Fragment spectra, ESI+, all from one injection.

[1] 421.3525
**abundant, above 20% of base peak** 57.0696 [C4H9+] / 59.0489 [C3H7O+] / 71.0851 [C5H11+] / 117.0904 [C6H13O2+] / 403.2980
**less abundant, 5-20%** 74.9420 / 89.0592 / 113.1323 [C8H17+] / 117.9976 / 127.9674 / 184.0268 / 221.1743 [C11H25O4+] / 244.2373 / 247.7240 / 263.1403 / 293.1571 / 385.4117 / 395.9345
Result: C23H49O6+; most likely C23H48O6 as [M+H]+. No structure assigned. A better scan would help confirm this. It comes off at 10.4 min.
Chance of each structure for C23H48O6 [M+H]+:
- 2-[2-[2-[2-(2-tridecoxyethoxy)ethoxy]ethoxy]ethoxy]ethanol, CCCCCCCCCCCCCOCCOCCOCCOCCOCCO 0.43
- none of these 0.57

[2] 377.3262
**abundant, above 20% of base peak** 71.0851 [C5H11+] / 85.1007 [C6H13+] / 89.0593 / 133.0854 / 151.0960 [C6H15O4+] / 195.1222 [C8H19O5+]
**less abundant, 5-20%** 57.0695 [C4H9+] / 107.0699 [C4H11O3+] / 177.1120 / 317.2479
**low abundance, below 5%** 59.0492 [C3H7O+] / 69.0696 / 109.1009 / 130.0858 / 157.1008 / 161.1321 / 345.2418
Result: [M+H]+ of C21H44O5; a weak lead is 2-[2-[2-(2-tridecoxyethoxy)ethoxy]ethoxy]ethanol, CCCCCCCCCCCCCOCCOCCOCCOCCO or something close to it. It comes off at 10.4 min.
Chance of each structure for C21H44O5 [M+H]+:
- 2-[2-[2-(2-tridecoxyethoxy)ethoxy]ethoxy]ethanol, CCCCCCCCCCCCCOCCOCCOCCOCCO 0.58
- none of these 0.42

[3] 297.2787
**abundant, above 20% of base peak** 83.0837 / 95.0836 / 97.0992 / 109.0993 / 111.1163 [C8H15+] / 121.1007 [C9H13+] / 135.1163 [C10H15+] / 149.1320 [C11H17+] / 163.1477 [C12H19+] / 177.1632 / 247.2413 [C18H31+ (CH6O2 lost)] / 265.2519 [C18H33O+ (CH4O lost)]
**less abundant, 5-20%** 69.0684 / 81.0681 / 123.1165 [C9H15+] / 139.1112 [C9H15O+] / 153.1269 [C10H17O+] / 191.1788
Result: C19H37O2+; most likely C19H36O2 as [M+H]+. No structure assigned. It comes off at 10.6 min.

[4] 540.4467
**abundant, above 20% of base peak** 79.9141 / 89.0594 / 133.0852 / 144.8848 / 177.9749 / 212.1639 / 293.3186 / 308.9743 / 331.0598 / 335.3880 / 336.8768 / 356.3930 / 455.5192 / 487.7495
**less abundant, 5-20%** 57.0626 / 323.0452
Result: Ion formula probably C28H62NO8+. It comes off at 10.7 min.

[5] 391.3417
**abundant, above 20% of base peak** 85.1010 [C6H13+] / 89.0591 / 133.0853 / 195.1224 [C8H19O5+]
**less abundant, 5-20%** 57.0700 [C4H9+] / 61.9144 / 71.0856 [C5H11+] / 75.9307 / 80.9702 / 107.0702 [C4H11O3+] / 111.1003 / 147.1082 / 151.0966 [C6H15O4+] / 161.0962 / 177.1124 / 265.1590
Result: [M+H]+ of C22H46O5; a weak lead is 2-[2-[2-(2-tetradecoxyethoxy)ethoxy]ethoxy]ethanol, CCCCCCCCCCCCCCOCCOCCOCCOCCO or something close to it. It comes off at 10.7 min.
Chance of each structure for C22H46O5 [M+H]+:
- 2-[2-[2-(2-tetradecoxyethoxy)ethoxy]ethoxy]ethanol, CCCCCCCCCCCCCCOCCOCCOCCOCCO 0.63
- none of these 0.37

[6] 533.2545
**abundant, above 20% of base peak** 515.2424 [C33H31N4O2+ (H2O lost)] / 516.2455 / 533.2528 [precursor]
**low abundance, below 5%** 505.2600 / 506.2634 / 518.2300
Result: Ion formula probably C33H33N4O3+. It comes off at 10.8 min.

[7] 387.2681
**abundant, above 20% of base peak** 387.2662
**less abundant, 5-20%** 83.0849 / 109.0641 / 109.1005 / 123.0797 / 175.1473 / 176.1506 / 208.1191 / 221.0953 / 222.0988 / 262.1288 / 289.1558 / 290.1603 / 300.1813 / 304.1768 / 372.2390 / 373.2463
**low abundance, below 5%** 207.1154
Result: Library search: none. Formula: undetermined. Low-mass fragments fit 123.0797 C8H11O+, 109.1005 C8H13+, 109.0641 C7H9O+, 83.0849 C6H11+. It comes off at 11.3 min.

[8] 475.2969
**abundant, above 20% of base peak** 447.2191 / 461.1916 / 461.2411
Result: Ion formula probably C28H44O4P+. A better scan would help confirm this. It comes off at 11.3 min.

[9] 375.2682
**abundant, above 20% of base peak** 375.2669 [precursor]
**less abundant, 5-20%** 263.1420 [C19H19O+] / 360.2434 [C26H32O+•]
**low abundance, below 5%** 69.0693 [C5H9+] / 83.0849 [C6H11+] / 95.0850 [C7H11+] / 107.0848 [C8H11+] / 109.1002 [C8H13+] / 137.1325 [C10H17+] / 181.0999 [C14H13+] / 221.1309 [C17H17+] / 223.1114 [C16H15O+] / 235.1472 [C18H19+] / 237.1269 [C17H17O+] / 249.1270 [C18H17O+] / 263.1782 [C20H23+] / 265.1577 [C19H21O+] / 357.2562 [C27H33+ (H2O lost)]
Result: Ion formula probably C27H35O+. A better scan would help confirm this. It comes off at 11.3 min.

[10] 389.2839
**abundant, above 20% of base peak** 263.1422 [C19H19O+] / 389.2821 [precursor]
**less abundant, 5-20%** 71.0851 [C5H11+] / 83.0850 [C6H11+] / 85.1006 [C6H13+] / 97.1006 [C7H13+] / 105.0693 [C8H9+] / 171.0798 [C12H11O+] / 221.0953 [C16H13O+] / 249.1269 [C18H17O+] / 265.1579 [C19H21O+] / 291.1733 [C21H23O+ (C7H14 lost)]
**low abundance, below 5%** 57.0701 [C4H9+] / 69.0694 [C5H9+] / 81.0694 [C6H9+] / 123.1162 [C9H15+] / 207.1163 [C16H15+] / 245.1315 [C19H17+]
Result: Ion formula probably C28H37O+. A better scan would help confirm this. It comes off at 11.4 min.

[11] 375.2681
**abundant, above 20% of base peak** 375.2670 [precursor]
**less abundant, 5-20%** 69.0695 [C5H9+] / 264.1499 [C19H20O+•] / 265.1567 [C19H21O+]
**low abundance, below 5%** 111.1164 [C8H15+] / 173.0956 [C12H13O+] / 181.1006 [C14H13+] / 209.1319 [C16H17+] / 237.1272 [C17H17O+] / 245.1320 [C19H17+] / 247.1474 [C19H19+] / 248.1508 / 249.1267 [C18H17O+] / 250.1306 / 261.1629 [C20H21+] / 263.1424 [C19H19O+] / 266.1612 / 267.1737 [C19H23O+]
Result: Ion formula probably C27H35O+. It comes off at 11.4 min.
Chance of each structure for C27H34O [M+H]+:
- CC(C)CC=CC(C)C1CC=C2C3=C(C=CC21C)C1(C)CCC(=O)C=C1C=C3 (in silico) 0.15
- none of these 0.85

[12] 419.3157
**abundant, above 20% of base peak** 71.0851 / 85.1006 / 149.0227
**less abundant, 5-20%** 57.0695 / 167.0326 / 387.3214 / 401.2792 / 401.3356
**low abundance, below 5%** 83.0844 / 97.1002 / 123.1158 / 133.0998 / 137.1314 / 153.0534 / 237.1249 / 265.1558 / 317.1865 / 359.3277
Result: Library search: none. Candidate ion formulas, none certain: C26H43O4+, score 0.87. Top candidate: [M+H]+ of C26H42O4. Under C26H43O4+: fragments: 167.0326 C8H7O4+, 153.0534 C8H9O3+, 149.0227 C8H5O3+, 123.1158 C9H15+, 97.1002 C7H13+, 85.1006 C6H13+, 71.0851 C5H11+, 57.0695 C4H9+. It comes off at 11.5 min.

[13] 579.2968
**abundant, above 20% of base peak** 564.2706 [C34H36N4O4+•] / 579.2960 [precursor]
**less abundant, 5-20%** 547.2666 [C34H35N4O3+ (CH4O lost)]
**low abundance, below 5%** 109.1009 / 127.1211 / 327.0766 / 421.2372 / 422.2444 / 429.6603 / 453.2143 / 508.2793 / 536.2674
Result: Ion formula probably C35H39N4O4+. It comes off at 11.6 min.
Chance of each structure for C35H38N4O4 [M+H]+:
- CCC(O)=C1C2=NC(=C1C)C=C1NC(=C3CC(=O)C4=C(C)C(=CC5=NC(=C2)C(C)=C5CC)N=C34)C(CCC(=O)OC)C1C 0.09
- CCC1=C(C)C2=NC1=CC1=C(C)C3=C(O)CC(=C4NC(=C(C)C5=NC(=C2)C(C(C)=O)=C5C)C(C)C4CCC(=O)OC)C3=N1 0.06
- CCCC1=C(C)C2=CC3=NC(=CC4=NC(=C5CC(=O)C6=C(C)C(=CC1=N2)N=C56)C(CCC(=O)OC)C4C)C(C)=C3C(C)O 0.04
- none of these 0.81

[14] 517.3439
**abundant, above 20% of base peak** 265.0614 [C13H14O4P+] / 391.2018 [C22H32O4P+]
**less abundant, 5-20%** 71.0840 / 85.0994 / 189.0305 [C7H10O4P+]
Result: Ion formula probably C31H50O4P+. It comes off at 11.9 min.

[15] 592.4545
**abundant, above 20% of base peak** 334.2344 [C18H33NNaO3+] / 592.4531 [precursor]
**less abundant, 5-20%** 335.2377
**low abundance, below 5%** 336.2404
Result: C33H63NNaO6+; most likely C33H63NO6 as [M+Na]+. No structure assigned. It comes off at 12.0 min.
Chance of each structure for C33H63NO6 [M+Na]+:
- CC(C)CCCCCCCCCCC(CC(=O)NCC(=O)O)OC(=O)CC(O)CCCCCCCCCC(C)C (in silico) 0.12
- COC(=O)CNC(=O)CC(CCCCCCCCCC(C)C)OC(=O)CC(O)CCCCCCCCCC(C)C (in silico) 0.05
- none of these 0.83

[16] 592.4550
**abundant, above 20% of base peak** 348.2496 [C19H35NNaO3+] / 592.4525 [precursor]
**less abundant, 5-20%** 320.2186 [C17H31NNaO3+]
**low abundance, below 5%** 334.2337 [C18H33NNaO3+] / 349.2526 / 406.2192 / 407.2238
Result: C33H63NNaO6+; most likely C33H63NO6 as [M+Na]+. No structure assigned. A better scan would help confirm this. It comes off at 12.2 min.
Chance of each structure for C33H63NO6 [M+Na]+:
- CC(C)CCCCCCCCCCC(CC(=O)NCC(=O)O)OC(=O)CC(O)CCCCCCCCCC(C)C (in silico) 0.09
- COC(=O)CNC(=O)CC(CCCCCCCCCC(C)C)OC(=O)CC(O)CCCCCCCCCC(C)C (in silico) 0.03
- none of these 0.88

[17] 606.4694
**abundant, above 20% of base peak** 348.2494 [C19H35NNaO3+] / 606.4683 [precursor]
**less abundant, 5-20%** 334.2339 [C18H33NNaO3+] / 349.2528
**low abundance, below 5%** 335.2365
Result: Ion formula probably C34H65NNaO6+. It comes off at 12.5 min.

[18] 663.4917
**abundant, above 20% of base peak** 435.2817 [C22H40N2NaO5+] / 663.4902 [precursor]
**less abundant, 5-20%** 421.2662 [C21H38N2NaO5+] / 495.2633
**low abundance, below 5%** 51.0478 / 93.9723 / 181.1096 / 242.9870 / 294.2678 / 298.3402 / 359.4375 / 408.3901 / 430.1034 / 439.2009 / 483.8084 / 551.3203 / 576.4465 / 645.4665
Result: [M+Na]+ of C36H68N2O7; a weak lead is Topostin D (D640), CCCCCCCCCCCCCC(CC(=O)NCC(=O)NC(CO)C(=O)O)OC(=O)CCCCCCCCCCCC(C)C or something close to it. It comes off at 12.5 min.
Chance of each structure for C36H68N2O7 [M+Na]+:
- CC(C)CCCCCCCCCCCC(=O)OC(CCCCCCCCCCC(C)C)CC(=O)NCC(=O)NC(CO)C(=O)O 0.22
- CC(C)CCCCCCCCCCCC(CC(=O)NCC(=O)NC(CO)C(=O)O)OC(=O)CCCCCCCCCCC(C)C (in silico) 0.13
- CCCCCCCCCCCCCC(=O)OC(CCCCCCCC)CCCCCCCC(=O)NCC(=O)NC(CO)C(=O)O 0.08
- Topostin D (D640), CCCCCCCCCCCCCC(CC(=O)NCC(=O)NC(CO)C(=O)O)OC(=O)CCCCCCCCCCCC(C)C 0.05
- none of these 0.52

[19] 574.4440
**abundant, above 20% of base peak** 348.2498 [C19H35NNaO3+] / 574.4421 [precursor]
**less abundant, 5-20%** 349.2531
**low abundance, below 5%** 334.2347
Result: [M+Na]+ of C33H61NO5; a weak lead is CCCCC=CCCCCCCCC(=O)OC(CCCCCCCC)CCCCCCCC(=O)NCC(=O)O or something close to it. Class: Carboxylic acids and derivatives. It comes off at 12.8 min.
Chance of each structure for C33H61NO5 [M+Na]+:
- CCCCC=CCCCCCCCC(=O)OC(CCCCCCCC)CCCCCCCC(=O)NCC(=O)O 0.20
- CC(C)CCCCCCC=CCCC(=O)OC(CCCCCCCCCCCC(C)C)CC(=O)NCC(=O)O (in silico) 0.08
- none of these 0.72

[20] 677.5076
**abundant, above 20% of base peak** 435.2810 [C22H40N2NaO5+] / 677.5047 [precursor]
**less abundant, 5-20%** 449.2959 [C23H42N2NaO5+] / 537.3098
**low abundance, below 5%** 56.9883 / 70.0585 / 120.1210 / 163.0894 / 168.1791 / 306.8021 / 311.1386 / 347.9430 / 348.6830 / 417.2681 / 436.1185 / 467.2283 / 505.3468 / 659.4804
Result: [M+Na]+ of C37H70N2O7; a weak lead is CCCC(C)CCCCCCCCCC(CC(=O)NCC(=O)NC(CO)C(=O)O)OC(=O)CCCCCCCCCCCC(C)C or something close to it. It comes off at 12.9 min.
Chance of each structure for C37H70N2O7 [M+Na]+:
- CC(C)CCCCCCCCCCCC(=O)OC(CCCCCCCCCCCC(C)C)CC(=O)NCC(=O)NC(CO)C(=O)O 0.30
- NAGlySer 15:0/17:0, CCCCCCCCCCCCCCC(=O)OC(CCCCCCCC)CCCCCCCC(=O)NCC(=O)NC(CO)C(=O)O 0.08
- CCCC(C)CCCCCCCCCC(CC(=O)NCC(=O)NC(CO)C(=O)O)OC(=O)CCCCCCCCCCCC(C)C 0.07
- CCCCCCCCCCCCCC(=O)OC(CCCCCCCCC)CCCCCCCC(=O)NCC(=O)NC(CO)C(=O)O 0.04
- none of these 0.51

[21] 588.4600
**abundant, above 20% of base peak** 348.2495 [C19H35NNaO3+] / 588.4574 [precursor]
**less abundant, 5-20%** 349.2528
**low abundance, below 5%** 334.2336 / 346.2340 / 362.2643 [C20H37NNaO3+]
Result: C34H63NNaO5+; most likely C34H63NO5 as [M+Na]+. No structure assigned. It comes off at 13.0 min.
Chance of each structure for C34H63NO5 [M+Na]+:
- CC(C)CCCCCCCC=CCCC(=O)OC(CCCCCCCCCCCC(C)C)CC(=O)NCC(=O)O 0.30
- CCCCCC=CCCCCCCCC(=O)OC(CCCCCCCC)CCCCCCCC(=O)NCC(=O)O 0.14
- 2-[9-[(Z)-tetradec-9-enoyl]oxyoctadecanoylamino]acetic acid, CCCCC=CCCCCCCCC(=O)OC(CCCCCCCCC)CCCCCCCC(=O)NCC(=O)O 0.03
- none of these 0.53

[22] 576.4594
**abundant, above 20% of base peak** 334.2339 [C18H33NNaO3+] / 576.4573 [precursor]
**low abundance, below 5%** 335.2373 / 348.2494 [C19H35NNaO3+] / 362.2648 [C20H37NNaO3+]
Result: [M+Na]+ of C33H63NO5; probably NAGly 15:0/16:0, CCCCCCCCCCCCCCC(=O)OC(CCCCCCCC)CCCCCCC(=O)NCC(=O)O or a near isomer. Class: Carboxylic acids and derivatives. It comes off at 13.2 min.
Chance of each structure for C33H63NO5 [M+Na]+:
- Topostin B-553, CCCCCCCCCCCCCC(CC(=O)NCC(=O)O)OC(=O)CCCCCCCCCCCC(C)C 0.29
- NAGly 15:0/16:0, CCCCCCCCCCCCCCC(=O)OC(CCCCCCCC)CCCCCCC(=O)NCC(=O)O 0.26
- CC(C)CCCCCCCCCCCC(=O)OC(CCCCCCCCCCC(C)C)CC(=O)NCC(=O)O 0.08
- CC(C)CCCCCCCCCCCC(CC(=O)NCC(=O)O)OC(=O)CCCCCCCCCCC(C)C 0.05
- none of these 0.32

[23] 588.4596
**abundant, above 20% of base peak** 348.2494 [C19H35NNaO3+] / 486.3611 / 588.4572 [precursor]
**less abundant, 5-20%** 165.0898 [C10H13O2+]
**low abundance, below 5%** 61.0656 / 151.8414 / 152.0230 / 166.0941 / 185.0243 / 193.0854 [C11H13O3+] / 194.0894 / 271.1504 [C12H24NaO5+] / 286.6963 / 334.2363 [C20H32NO3+] / 352.2509 / 465.1371 / 485.3536 / 504.3732
Result: C34H63NNaO5+; most likely C34H63NO5 as [M+Na]+. No structure assigned. Class: Carboxylic acids and derivatives. A better scan would help confirm this. It comes off at 13.3 min.
Chance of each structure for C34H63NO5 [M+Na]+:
- CC(C)CCCCCCCC=CCCC(=O)OC(CCCCCCCCCCCC(C)C)CC(=O)NCC(=O)O 0.28
- CCCCCC=CCCCCCCCC(=O)OC(CCCCCCCC)CCCCCCCC(=O)NCC(=O)O 0.13
- 2-[9-[(Z)-tetradec-9-enoyl]oxyoctadecanoylamino]acetic acid, CCCCC=CCCCCCCCC(=O)OC(CCCCCCCCC)CCCCCCCC(=O)NCC(=O)O 0.03
- none of these 0.56

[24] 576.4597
**abundant, above 20% of base peak** 348.2491 [C19H35NNaO3+] / 576.4573 [precursor]
**low abundance, below 5%** 320.2165 / 334.2336 / 349.2521 / 405.2232
Result: C33H63NNaO5+; most likely C33H63NO5 as [M+Na]+. No structure assigned. Class: Carboxylic acids and derivatives. It comes off at 13.4 min.
Chance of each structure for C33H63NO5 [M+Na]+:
- CC(C)CCCCCCCCCCCC(CC(=O)NCC(=O)O)OC(=O)CCCCCCCCCCC(C)C 0.19
- 2-(9-tetradecanoyloxyheptadecanoylamino)acetic acid, CCCCCCCCCCCCCC(=O)OC(CCCCCCCC)CCCCCCCC(=O)NCC(=O)O 0.09
- CCCCCCCCCCCCCC(=O)OC(CCCCCCCCCCCC(C)C)CC(=O)NCC(=O)O 0.04
- none of these 0.68

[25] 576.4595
**abundant, above 20% of base peak** 348.2493 [C19H35NNaO3+] / 576.4576 [precursor]
**low abundance, below 5%** 320.2195 / 334.2364 / 349.2527 / 405.2226
Result: C33H63NNaO5+; most likely C33H63NO5 as [M+Na]+. No structure assigned. It comes off at 13.5 min.
Chance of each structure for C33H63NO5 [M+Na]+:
- CC(C)CCCCCCCCCCCC(CC(=O)NCC(=O)O)OC(=O)CCCCCCCCCCC(C)C 0.19
- 2-(9-tetradecanoyloxyheptadecanoylamino)acetic acid, CCCCCCCCCCCCCC(=O)OC(CCCCCCCC)CCCCCCCC(=O)NCC(=O)O 0.09
- CCCCCCCCCCCCCC(=O)OC(CCCCCCCCCCCC(C)C)CC(=O)NCC(=O)O 0.04
- none of these 0.68

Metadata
Source given for the study: environmental samples
MS platform: LTQ Orbitrap Elite
Sample: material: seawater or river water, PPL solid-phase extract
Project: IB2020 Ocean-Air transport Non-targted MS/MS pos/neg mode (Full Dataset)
